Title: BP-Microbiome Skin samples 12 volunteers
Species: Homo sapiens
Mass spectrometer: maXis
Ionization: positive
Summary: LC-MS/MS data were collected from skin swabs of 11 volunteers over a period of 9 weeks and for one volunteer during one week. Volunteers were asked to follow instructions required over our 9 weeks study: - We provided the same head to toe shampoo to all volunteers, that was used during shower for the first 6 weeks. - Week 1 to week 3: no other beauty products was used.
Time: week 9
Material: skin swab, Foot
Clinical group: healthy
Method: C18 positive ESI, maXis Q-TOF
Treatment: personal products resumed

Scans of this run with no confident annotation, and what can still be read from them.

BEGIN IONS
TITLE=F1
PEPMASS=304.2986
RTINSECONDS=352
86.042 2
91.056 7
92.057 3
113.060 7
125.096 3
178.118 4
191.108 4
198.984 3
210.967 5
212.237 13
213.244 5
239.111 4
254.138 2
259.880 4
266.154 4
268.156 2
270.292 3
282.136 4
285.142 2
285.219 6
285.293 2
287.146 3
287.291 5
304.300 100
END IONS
Best ion formula, uncertain: C21H38N+.

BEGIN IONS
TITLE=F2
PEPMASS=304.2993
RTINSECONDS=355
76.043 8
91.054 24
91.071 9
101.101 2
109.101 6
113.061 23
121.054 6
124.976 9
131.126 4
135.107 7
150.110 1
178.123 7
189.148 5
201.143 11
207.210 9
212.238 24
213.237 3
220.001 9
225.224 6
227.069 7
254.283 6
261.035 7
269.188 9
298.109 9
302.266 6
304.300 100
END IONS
Best ion formula, uncertain: C21H38N+.

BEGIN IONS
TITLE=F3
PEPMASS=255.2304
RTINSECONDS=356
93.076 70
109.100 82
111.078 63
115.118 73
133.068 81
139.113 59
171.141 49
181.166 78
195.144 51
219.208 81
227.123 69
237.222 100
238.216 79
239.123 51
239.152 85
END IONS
Best ion formula, uncertain: C16H31O2+. This scan alone may not settle the call. Some main peaks are unassigned, so the spectrum may be mixed.

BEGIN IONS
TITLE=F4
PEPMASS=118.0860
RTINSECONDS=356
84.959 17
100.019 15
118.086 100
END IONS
Best ion formula, uncertain: C5H12NO2+. This scan alone may not settle the call.

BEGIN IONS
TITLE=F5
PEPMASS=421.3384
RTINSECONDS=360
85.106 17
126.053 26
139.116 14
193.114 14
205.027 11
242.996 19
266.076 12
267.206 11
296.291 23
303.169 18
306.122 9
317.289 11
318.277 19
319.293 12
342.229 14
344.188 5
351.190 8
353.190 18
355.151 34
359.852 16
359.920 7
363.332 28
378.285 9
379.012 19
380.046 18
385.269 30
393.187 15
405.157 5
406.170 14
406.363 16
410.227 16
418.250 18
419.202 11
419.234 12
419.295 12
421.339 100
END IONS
Best ion formula, uncertain: C23H46N2NaO3+. This scan alone may not settle the call. Some main peaks are unassigned, so the spectrum may be mixed.

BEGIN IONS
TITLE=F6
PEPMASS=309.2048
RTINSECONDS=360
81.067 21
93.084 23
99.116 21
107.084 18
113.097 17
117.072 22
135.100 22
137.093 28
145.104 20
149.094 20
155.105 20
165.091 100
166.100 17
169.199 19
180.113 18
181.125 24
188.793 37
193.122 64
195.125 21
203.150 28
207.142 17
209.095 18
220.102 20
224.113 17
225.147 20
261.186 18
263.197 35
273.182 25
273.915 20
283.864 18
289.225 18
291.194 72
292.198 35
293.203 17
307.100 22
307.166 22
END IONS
Best ion formula, uncertain: C18H29O4+. Some main peaks are unassigned, so the spectrum may be mixed.

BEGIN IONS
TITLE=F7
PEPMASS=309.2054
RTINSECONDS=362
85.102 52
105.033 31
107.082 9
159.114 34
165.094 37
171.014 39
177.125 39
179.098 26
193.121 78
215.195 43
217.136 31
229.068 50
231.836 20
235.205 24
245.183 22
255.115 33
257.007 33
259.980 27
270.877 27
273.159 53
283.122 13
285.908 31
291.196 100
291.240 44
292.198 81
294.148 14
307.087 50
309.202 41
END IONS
Best ion formula, uncertain: C18H29O4+. This scan alone may not settle the call. Some main peaks are unassigned, so the spectrum may be mixed.

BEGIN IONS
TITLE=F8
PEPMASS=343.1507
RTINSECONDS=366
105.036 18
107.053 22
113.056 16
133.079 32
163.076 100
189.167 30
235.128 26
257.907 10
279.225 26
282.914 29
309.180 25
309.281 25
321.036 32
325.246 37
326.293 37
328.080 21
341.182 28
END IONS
Best ion formula, uncertain: C20H23O5+. This scan alone may not settle the call. Some main peaks are unassigned, so the spectrum may be mixed.
